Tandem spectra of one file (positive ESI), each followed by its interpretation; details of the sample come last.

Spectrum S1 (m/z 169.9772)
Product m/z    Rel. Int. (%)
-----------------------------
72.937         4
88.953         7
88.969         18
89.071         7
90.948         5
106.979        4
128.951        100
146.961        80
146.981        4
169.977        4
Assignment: Likely inorganic or metal-containing ion. (p = 0.80). RT = 226 s

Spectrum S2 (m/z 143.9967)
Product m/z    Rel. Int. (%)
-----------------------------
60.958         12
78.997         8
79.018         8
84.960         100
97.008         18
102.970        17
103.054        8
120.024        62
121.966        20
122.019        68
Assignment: Fragments with one fitting formula: 79.018 C5H3O+. No confident formula. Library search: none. RT = 226 s

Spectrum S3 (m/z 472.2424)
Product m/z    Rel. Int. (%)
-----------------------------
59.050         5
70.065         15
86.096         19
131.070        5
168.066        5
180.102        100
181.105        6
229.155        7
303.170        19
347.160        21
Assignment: Fragments with one fitting formula: 131.070 C6H11O3+, 86.096 C5H12N+, 70.065 C4H8N+. Often a marker: 86.096 (leucine or isoleucine immonium); isomers are possible. No confident formula. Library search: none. RT = 227 s

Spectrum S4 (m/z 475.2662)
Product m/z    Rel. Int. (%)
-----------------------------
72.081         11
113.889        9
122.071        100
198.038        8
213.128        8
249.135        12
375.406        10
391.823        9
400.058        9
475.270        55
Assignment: Fragments with one fitting formula: 122.071 C6H8N3+, 72.081 C4H10N+. No confident formula. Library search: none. RT = 229 s

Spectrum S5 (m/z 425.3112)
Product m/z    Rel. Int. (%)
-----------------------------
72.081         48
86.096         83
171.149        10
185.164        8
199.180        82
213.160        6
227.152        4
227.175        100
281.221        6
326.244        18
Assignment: Best ion formula, uncertain: C22H41N4O4+. (p = 0.59). RT = 232 s.
Assigned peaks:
  72.081: C4H10N+
  86.096: C5H12N+
  171.149: C9H19N2O+
  185.164: C10H21N2O+
  199.180: C11H23N2O+
  213.160: C11H21N2O2+
  227.175: C12H23N2O2+ loss of C10H18N2O2
  281.221: C16H29N2O2+ loss of C6H12N2O2
  326.244: C17H32N3O3+ loss of C5H9NO

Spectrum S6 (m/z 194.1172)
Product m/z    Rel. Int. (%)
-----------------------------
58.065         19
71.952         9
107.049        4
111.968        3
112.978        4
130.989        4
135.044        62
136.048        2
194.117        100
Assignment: C11H16NO2+; most likely C11H16NO2 as [M]+. No structure assigned. (p = 0.80). RT = 235 s.
Chance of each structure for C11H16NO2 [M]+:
  (4-carboxyphenyl)methyl-trimethylazanium, C[N+](C)(C)Cc1ccc(C(=O)O)cc1 (48%)
  (3-carboxyphenyl)methyl-trimethylazanium, C[N+](C)(C)Cc1cccc(C(=O)O)c1 (3%)
  other (49%)
Assigned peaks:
  58.065: C3H8N+ loss of C8H8O2
  107.049: C7H7O+ loss of C4H9NO
  135.044: C8H7O2+ loss of C3H9N
  194.117: precursor

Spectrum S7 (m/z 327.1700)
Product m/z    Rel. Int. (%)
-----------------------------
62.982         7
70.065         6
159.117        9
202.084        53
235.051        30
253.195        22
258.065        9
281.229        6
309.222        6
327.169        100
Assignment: Fragments with one fitting formula: 159.117 C12H15+, 70.065 C4H8N+. No confident formula. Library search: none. RT = 236 s

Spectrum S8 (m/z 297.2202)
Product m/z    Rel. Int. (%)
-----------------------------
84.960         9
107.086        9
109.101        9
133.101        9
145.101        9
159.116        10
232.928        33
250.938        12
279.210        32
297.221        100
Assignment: Ion formula C21H29O+; adduct and structure open. This scan alone may not settle the call. (p = 0.92). RT = 240 s.
Assigned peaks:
  107.086: C8H11+ loss of C13H18O
  109.101: C8H13+ loss of C13H16O
  133.101: C10H13+ loss of C11H16O
  145.101: C11H13+ loss of C10H16O
  159.116: C12H15+ loss of C9H14O
  279.210: C21H27+ loss of H2O
  297.221: precursor

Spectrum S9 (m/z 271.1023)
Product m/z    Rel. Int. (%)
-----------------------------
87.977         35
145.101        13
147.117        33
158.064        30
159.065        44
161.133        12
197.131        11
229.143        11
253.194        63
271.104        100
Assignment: No confident formula. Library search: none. RT = 240 s

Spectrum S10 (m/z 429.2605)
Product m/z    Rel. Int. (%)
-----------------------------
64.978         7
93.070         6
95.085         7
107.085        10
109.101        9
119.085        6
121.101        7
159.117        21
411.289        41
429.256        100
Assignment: Fragments with one fitting formula: 159.117 C12H15+, 121.101 C9H13+, 119.085 C9H11+, 109.101 C8H13+, 107.085 C8H11+, 95.085 C7H11+, 93.070 C7H9+. No confident formula. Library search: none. RT = 241 s

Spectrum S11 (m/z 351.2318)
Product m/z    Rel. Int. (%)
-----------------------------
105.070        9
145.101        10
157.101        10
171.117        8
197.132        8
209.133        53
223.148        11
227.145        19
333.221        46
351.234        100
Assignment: Precursor loses H2O to 333.221. Fragments with one fitting formula: 171.117 C13H15+, 157.101 C12H13+, 145.101 C11H13+, 105.070 C8H9+. No confident formula. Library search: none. RT = 243 s

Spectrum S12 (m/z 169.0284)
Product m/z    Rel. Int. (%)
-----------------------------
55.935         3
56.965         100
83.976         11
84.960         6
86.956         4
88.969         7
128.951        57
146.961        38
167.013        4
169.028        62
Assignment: Likely inorganic or metal-containing ion. (p = 0.80). RT = 243 s

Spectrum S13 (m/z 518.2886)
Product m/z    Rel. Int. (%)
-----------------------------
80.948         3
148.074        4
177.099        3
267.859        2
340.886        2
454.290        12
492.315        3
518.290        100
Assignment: Best ion formula, uncertain: C27H45NNaO5S+. This scan alone may not settle the call. RT = 243 s

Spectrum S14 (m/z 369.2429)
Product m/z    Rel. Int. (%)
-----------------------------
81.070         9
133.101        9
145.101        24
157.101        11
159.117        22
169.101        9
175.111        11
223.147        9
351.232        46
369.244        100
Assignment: Best ion formula, uncertain: C24H33O3+. (p = 0.87). RT = 247 s.
Assigned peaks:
  81.070: C6H9+
  133.101: C10H13+
  145.101: C11H13+
  157.101: C12H13+
  159.117: C12H15+
  169.101: C13H13+
  175.111: C12H15O+ loss of C12H18O2
  351.232: C24H31O2+ loss of H2O
  369.244: precursor

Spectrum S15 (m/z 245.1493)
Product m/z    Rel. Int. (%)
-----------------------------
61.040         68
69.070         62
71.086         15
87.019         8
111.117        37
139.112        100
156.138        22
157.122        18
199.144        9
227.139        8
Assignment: Tentatively 2-(carbamoylcarbamoyl)-2-ethyl-3-methylhexanoic acid, CCCC(C)C(CC)(C(=O)O)C(=O)NC(N)=O (C11H20N2O4, [M+H]+). Likely class: Carboxylic acids and derivatives. (p = 0.67). RT = 251 s.
Chance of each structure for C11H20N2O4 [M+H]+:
  2-(carbamoylcarbamoyl)-2-ethyl-3-methylhexanoic acid, CCCC(C)C(CC)(C(=O)O)C(=O)NC(N)=O (67%)
  other (33%)
Assigned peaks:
  69.070: C5H9+ loss of C6H12N2O4
  71.086: C5H11+ loss of C6H10N2O4
  87.019: C2H3N2O2+ loss of C9H18O2
  111.117: C8H15+ loss of C3H6N2O4
  139.112: C9H15O+ loss of C2H6N2O3
  156.138: C9H18NO+ loss of C2H3NO3
  157.122: C9H17O2+ loss of C2H4N2O2
  199.144: C10H19N2O2+ loss of CH2O2
  227.139: C11H19N2O3+ loss of H2O

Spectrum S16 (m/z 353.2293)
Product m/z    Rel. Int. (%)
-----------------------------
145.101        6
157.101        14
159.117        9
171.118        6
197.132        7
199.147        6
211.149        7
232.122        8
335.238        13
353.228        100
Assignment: Fragments with one fitting formula: 159.117 C12H15+, 157.101 C12H13+, 145.101 C11H13+. No confident formula. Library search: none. RT = 253 s

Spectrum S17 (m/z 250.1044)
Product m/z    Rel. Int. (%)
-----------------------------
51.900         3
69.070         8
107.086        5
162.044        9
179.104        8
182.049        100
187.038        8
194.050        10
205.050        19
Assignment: Best ion formula, uncertain: C11H17NNaO4+. This ion alone may not settle the call. Some main peaks are unassigned, so the spectrum may be mixed. RT = 254 s

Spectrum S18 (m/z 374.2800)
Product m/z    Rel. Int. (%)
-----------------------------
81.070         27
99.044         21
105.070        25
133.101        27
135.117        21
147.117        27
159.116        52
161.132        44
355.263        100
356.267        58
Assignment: Fragments with one fitting formula: 161.132 C12H17+, 159.116 C12H15+, 147.117 C11H15+, 135.117 C10H15+, 133.101 C10H13+, 105.070 C8H9+, 99.044 C5H7O2+, 81.070 C6H9+. No confident formula. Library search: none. RT = 259 s

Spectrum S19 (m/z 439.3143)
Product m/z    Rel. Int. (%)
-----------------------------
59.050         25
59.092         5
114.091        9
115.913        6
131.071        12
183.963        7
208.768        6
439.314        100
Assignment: Fragments with one fitting formula: 131.071 C6H11O3+, 114.091 C6H12NO+, 59.050 C3H7O+. No confident formula. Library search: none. RT = 260 s

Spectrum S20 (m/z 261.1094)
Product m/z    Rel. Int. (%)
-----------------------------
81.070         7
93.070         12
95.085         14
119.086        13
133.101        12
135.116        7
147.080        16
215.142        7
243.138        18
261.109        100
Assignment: C13H18NaO4+; most likely C13H18O4 as [M+Na]+. No structure assigned. This scan alone may not settle the call. (p = 0.71). RT = 261 s.
Assigned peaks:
  81.070: C6H9+ loss of C7H9NaO4
  93.070: C7H9+ loss of C6H9NaO4
  95.085: C7H11+ loss of C6H7NaO4
  119.086: C9H11+ loss of C4H7NaO4
  133.101: C10H13+ loss of C3H5NaO4
  135.116: C10H15+ loss of C3H3NaO4
  147.080: C10H11O+ loss of C3H7NaO3
  261.109: precursor

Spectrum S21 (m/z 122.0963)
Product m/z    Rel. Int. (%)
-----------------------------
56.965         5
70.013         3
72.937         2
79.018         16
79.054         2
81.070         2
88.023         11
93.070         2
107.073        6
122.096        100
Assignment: C8H12N+; most likely C8H11N as [M+H]+. No structure assigned. RT = 263 s

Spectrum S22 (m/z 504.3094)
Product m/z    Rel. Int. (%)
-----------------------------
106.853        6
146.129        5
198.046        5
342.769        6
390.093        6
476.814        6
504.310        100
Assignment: Best ion formula, uncertain: C27H47NNaO4S+. This ion alone may not settle the call. RT = 265 s

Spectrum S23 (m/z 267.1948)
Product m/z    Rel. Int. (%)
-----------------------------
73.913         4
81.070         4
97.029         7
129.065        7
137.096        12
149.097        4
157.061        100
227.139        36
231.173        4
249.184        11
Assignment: Best ion formula, uncertain: C16H27O3+. Some main peaks are unassigned, so the spectrum may be mixed. RT = 269 s

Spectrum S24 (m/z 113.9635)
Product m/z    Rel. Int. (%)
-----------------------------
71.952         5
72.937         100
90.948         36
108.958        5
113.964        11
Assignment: Probably not a sample metabolite as such: iron adduct ion, FeC2H4NO+. (p = 0.97). RT = 269 s

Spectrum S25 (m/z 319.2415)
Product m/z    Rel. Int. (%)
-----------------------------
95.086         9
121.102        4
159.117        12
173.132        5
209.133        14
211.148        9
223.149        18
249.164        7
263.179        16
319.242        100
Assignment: Best ion formula, uncertain: C24H31+. (p = 0.77). RT = 271 s.
Assigned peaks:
  95.086: C7H11+
  121.102: C9H13+ loss of C15H18
  159.117: C12H15+ loss of C12H16
  173.132: C13H17+ loss of C11H14
  209.133: C16H17+ loss of C8H14
  211.148: C16H19+ loss of C8H12
  223.149: C17H19+ loss of C7H12
  249.164: C19H21+ loss of C5H10
  263.179: C20H23+ loss of C4H8
  319.242: precursor

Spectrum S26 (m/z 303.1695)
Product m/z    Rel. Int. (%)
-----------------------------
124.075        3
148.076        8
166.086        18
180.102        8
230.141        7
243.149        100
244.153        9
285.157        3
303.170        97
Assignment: Tentatively CCC1=C(C)C(=O)NC1=Cc1[nH]c(C)c(CCC(=O)O)c1C or a related isomer (C17H22N2O3, [M+H]+). Likely class: Tetrapyrroles and derivatives. (p = 0.52). RT = 272 s.
Chance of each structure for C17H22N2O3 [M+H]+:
  CCC1=C(C)C(=O)NC1=Cc1[nH]c(C)c(CCC(=O)O)c1C (29%)
  CCC1=C(CC)C(=Cc2[nH]cc(CCC(=O)O)c2C)NC1=O (5%)
  CCC1=C(C)C(=O)NC1=Cc1cc(C)c(CCCC(=O)O)[nH]1 (4%)
  other (62%)
Assigned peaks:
  148.076: C9H10NO+ loss of C8H13NO2
  166.086: C9H12NO2+ loss of C8H11NO
  180.102: C10H14NO2+ loss of C7H9NO
  243.149: C15H19N2O+ loss of C2H4O2
  303.170: precursor

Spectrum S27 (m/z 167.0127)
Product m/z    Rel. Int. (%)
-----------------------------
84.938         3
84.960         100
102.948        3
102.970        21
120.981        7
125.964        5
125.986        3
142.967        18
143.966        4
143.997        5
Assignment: Likely inorganic or metal-containing ion. (p = 0.80). RT = 277 s

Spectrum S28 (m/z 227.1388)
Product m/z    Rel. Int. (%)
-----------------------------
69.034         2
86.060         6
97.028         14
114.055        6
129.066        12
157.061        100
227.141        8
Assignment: [M+H]+ of C11H18N2O3, probably pentobarbital, CCCC(C)C1(CC)C(=O)NC(=O)NC1=O. Likely class: Azolidines. (p = 0.74). RT = 280 s.
Chance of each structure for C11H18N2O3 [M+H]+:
  pentobarbital, CCCC(C)C1(CC)C(=O)NC(=O)NC1=O (74%)
  other (26%)
Assigned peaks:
  86.060: C4H8NO+ loss of C7H11NO2
  97.028: C5H5O2+ loss of C6H14N2O
  114.055: C5H8NO2+ loss of C6H11NO
  129.066: C5H9N2O2+ loss of C6H10O
  157.061: C6H9N2O3+ from *C1(CC)C(=O)NC(=O)NC1=O
  227.141: precursor

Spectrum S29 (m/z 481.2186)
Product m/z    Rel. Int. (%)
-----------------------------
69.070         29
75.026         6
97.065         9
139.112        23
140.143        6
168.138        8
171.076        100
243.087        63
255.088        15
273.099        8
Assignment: Fragments with one fitting formula: 171.076 C7H11N2O3+, 140.143 C9H18N+, 139.112 C9H15O+, 97.065 C6H9O+, 69.070 C5H9+. Formula candidates: C24H29N6O5+ (96% of fragment height). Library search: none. RT = 281 s

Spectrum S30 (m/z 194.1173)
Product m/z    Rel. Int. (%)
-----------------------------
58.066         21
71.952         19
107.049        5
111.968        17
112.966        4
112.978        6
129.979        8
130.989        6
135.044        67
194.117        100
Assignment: C11H16NO2+; most likely C11H16NO2 as [M]+. No structure assigned. (p = 0.81). RT = 284 s.
Chance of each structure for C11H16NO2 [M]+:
  (4-carboxyphenyl)methyl-trimethylazanium, C[N+](C)(C)Cc1ccc(C(=O)O)cc1 (48%)
  (3-carboxyphenyl)methyl-trimethylazanium, C[N+](C)(C)Cc1cccc(C(=O)O)c1 (3%)
  other (49%)
Assigned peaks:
  58.066: C3H8N+ loss of C8H8O2
  107.049: C7H7O+ loss of C4H9NO
  135.044: C8H7O2+ loss of C3H9N
  194.117: precursor

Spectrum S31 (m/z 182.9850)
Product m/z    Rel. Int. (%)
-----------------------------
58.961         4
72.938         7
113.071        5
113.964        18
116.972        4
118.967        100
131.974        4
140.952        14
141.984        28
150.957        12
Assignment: Likely inorganic or metal-containing ion. (p = 0.80). RT = 289 s

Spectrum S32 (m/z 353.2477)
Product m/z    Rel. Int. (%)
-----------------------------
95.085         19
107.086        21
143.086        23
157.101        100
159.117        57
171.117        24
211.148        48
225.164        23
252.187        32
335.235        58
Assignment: Best ion formula, uncertain: C24H33O2+. (p = 0.87). RT = 292 s.
Assigned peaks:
  95.085: C7H11+
  107.086: C8H11+
  143.086: C11H11+
  157.101: C12H13+ loss of C12H20O2
  159.117: C12H15+ loss of C12H18O2
  171.117: C13H15+ loss of C11H18O2
  211.148: C16H19+ loss of C8H14O2
  225.164: C17H21+ loss of C7H12O2
  252.187: C19H24+•

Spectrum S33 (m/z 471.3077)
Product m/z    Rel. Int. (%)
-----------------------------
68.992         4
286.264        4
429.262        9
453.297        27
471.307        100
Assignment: Best ion formula, uncertain: C27H44NaO5+. (p = 0.68). RT = 294 s.
Assigned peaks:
  429.262: C24H38NaO5+ loss of C3H6
  453.297: C27H42NaO4+ loss of H2O
  471.307: precursor

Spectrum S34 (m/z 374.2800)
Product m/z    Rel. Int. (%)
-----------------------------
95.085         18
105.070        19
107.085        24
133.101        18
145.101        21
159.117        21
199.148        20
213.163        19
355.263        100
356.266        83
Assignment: Fragments with one fitting formula: 159.117 C12H15+, 145.101 C11H13+, 133.101 C10H13+, 107.085 C8H11+, 105.070 C8H9+, 95.085 C7H11+. No confident formula. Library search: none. RT = 296 s

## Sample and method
Species: Rattus
Instrument: Q Exactive
Preparation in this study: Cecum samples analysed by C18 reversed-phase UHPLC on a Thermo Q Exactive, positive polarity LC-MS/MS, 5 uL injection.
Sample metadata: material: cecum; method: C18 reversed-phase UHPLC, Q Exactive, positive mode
Data set: SEED - Rat Cecum
